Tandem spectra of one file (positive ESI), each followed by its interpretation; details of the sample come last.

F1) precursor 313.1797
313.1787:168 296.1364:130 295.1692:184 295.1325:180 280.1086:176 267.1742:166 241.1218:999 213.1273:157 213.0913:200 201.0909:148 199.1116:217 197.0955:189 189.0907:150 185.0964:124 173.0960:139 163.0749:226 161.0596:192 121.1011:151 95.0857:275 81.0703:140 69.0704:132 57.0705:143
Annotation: By mass alone: 95.0857 C7H11+, 81.0703 C6H9+, 69.0704 C5H9+, 57.0705 C4H9+. Eluted at 3.0 min.

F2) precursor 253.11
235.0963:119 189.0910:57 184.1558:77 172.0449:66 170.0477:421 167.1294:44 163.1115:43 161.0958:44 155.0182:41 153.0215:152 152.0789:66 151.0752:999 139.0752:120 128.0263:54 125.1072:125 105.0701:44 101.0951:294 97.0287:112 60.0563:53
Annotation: By mass alone: 125.1072 C7H13N2+. Eluted at 3.0 min.

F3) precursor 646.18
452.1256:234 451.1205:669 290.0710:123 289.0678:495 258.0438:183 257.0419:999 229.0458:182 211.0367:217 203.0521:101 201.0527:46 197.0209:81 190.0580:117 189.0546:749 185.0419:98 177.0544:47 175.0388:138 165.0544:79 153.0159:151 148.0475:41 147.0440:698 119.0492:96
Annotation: Tentative composition C29H34NaO15+. The selected precursor is its M+1 isotope peak. Estimated probability 0.70. Eluted at 3.0 min.

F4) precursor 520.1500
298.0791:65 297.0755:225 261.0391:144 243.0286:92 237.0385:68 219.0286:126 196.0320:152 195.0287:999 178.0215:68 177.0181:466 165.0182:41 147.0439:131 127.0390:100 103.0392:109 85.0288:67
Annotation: By mass alone: 127.0390 C6H7O3+, 103.0392 C4H7O3+, 85.0288 C4H5O2+. Eluted at 2.8 min.

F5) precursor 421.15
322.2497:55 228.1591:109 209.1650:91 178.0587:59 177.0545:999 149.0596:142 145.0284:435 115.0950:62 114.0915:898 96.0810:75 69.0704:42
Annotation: By mass alone: 114.0915 C6H12NO+, 96.0810 C6H10N+. Eluted at 2.8 min.

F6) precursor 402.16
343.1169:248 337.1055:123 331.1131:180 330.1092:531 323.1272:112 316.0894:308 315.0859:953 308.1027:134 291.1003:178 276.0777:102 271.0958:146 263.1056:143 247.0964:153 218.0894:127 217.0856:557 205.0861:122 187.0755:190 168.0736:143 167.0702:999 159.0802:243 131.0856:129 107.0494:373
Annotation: Probably not a sample metabolite as such: calcium adduct ion, CaC14H34O8S+. Estimated probability 0.70. Eluted at 2.9 min.

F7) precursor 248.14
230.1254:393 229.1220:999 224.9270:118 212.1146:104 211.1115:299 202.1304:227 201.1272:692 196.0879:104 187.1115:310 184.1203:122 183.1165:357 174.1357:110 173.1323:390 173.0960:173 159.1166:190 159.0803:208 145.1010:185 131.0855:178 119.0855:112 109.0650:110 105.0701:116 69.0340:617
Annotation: By mass alone: 173.1323 C13H17+, 159.1166 C12H15+, 145.1010 C11H13+, 131.0855 C10H11+, 119.0855 C9H11+, 109.0650 C7H9O+, 105.0701 C8H9+, 69.0340 C4H5O+. Eluted at 3.1 min.

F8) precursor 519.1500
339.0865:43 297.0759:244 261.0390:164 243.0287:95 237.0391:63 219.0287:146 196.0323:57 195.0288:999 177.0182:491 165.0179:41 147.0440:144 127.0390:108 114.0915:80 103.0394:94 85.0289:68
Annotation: By mass alone: 127.0390 C6H7O3+, 114.0915 C6H12NO+, 103.0394 C4H7O3+, 85.0289 C4H5O2+. Eluted at 2.8 min.

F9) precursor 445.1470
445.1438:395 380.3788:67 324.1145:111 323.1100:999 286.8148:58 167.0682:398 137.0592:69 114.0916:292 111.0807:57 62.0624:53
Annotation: By mass alone: 114.0916 C6H12NO+, 111.0807 C7H11O+. Eluted at 3.0 min.

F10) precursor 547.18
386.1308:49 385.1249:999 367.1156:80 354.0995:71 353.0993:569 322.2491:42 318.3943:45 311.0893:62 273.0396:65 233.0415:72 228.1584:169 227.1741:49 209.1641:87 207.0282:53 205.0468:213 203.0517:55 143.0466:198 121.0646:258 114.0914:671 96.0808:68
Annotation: By mass alone: 114.0914 C6H12NO+, 96.0808 C6H10N+. Eluted at 2.8 min.

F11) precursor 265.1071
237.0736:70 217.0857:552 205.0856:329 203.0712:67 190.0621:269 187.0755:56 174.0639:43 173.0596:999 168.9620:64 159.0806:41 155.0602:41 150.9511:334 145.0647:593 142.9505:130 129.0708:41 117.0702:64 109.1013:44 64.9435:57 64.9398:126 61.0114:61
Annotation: By mass alone: 117.0702 C9H9+. Eluted at 2.9 min.

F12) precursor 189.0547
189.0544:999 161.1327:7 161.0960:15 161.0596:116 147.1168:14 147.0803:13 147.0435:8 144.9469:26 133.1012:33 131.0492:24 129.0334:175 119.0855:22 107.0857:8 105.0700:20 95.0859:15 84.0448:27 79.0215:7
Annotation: By mass alone: 84.0448 C4H6NO+. Often a marker: 84.0448 (glutamate or glutamine fragment); isomers are possible. Eluted at 3.0 min.

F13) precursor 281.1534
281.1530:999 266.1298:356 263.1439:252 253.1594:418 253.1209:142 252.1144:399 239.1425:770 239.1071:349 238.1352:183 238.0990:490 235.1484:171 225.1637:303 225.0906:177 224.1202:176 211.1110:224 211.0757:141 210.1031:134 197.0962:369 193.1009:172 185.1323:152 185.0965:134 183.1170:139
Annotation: Not annotated. Eluted at 3.1 min.

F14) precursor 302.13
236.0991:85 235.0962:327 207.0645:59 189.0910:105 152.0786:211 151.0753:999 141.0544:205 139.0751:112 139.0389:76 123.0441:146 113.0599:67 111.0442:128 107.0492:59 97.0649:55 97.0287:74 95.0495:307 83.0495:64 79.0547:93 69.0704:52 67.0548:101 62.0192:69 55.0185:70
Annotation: By mass alone: 107.0492 C7H7O+, 97.0649 C6H9O+, 97.0287 C5H5O2+, 95.0495 C6H7O+, 83.0495 C5H7O+, 79.0547 C6H7+, 69.0704 C5H9+, 67.0548 C5H7+, 55.0185 C3H3O+. Eluted at 3.0 min.

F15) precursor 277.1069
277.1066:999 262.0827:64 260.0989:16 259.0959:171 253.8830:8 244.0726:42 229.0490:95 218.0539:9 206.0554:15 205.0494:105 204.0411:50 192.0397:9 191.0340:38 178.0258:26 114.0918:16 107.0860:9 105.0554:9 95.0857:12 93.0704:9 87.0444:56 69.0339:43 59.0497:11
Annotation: By mass alone: 114.0918 C6H12NO+, 107.0860 C8H11+, 105.0554 C4H9O3+, 95.0857 C7H11+, 93.0704 C7H9+, 87.0444 C4H7O2+, 69.0339 C4H5O+, 59.0497 C3H7O+. Eluted at 2.9 min.

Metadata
Source: Euphorbiaceae
Acquired on: Q-Exactive Plus
Study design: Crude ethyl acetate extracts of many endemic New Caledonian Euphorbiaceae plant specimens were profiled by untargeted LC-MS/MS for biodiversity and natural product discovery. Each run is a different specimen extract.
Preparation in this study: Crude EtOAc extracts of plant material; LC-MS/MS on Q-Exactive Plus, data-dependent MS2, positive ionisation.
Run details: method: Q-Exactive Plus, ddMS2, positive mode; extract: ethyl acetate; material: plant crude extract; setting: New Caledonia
Project: New Caledonian Euphorbiaceae part2
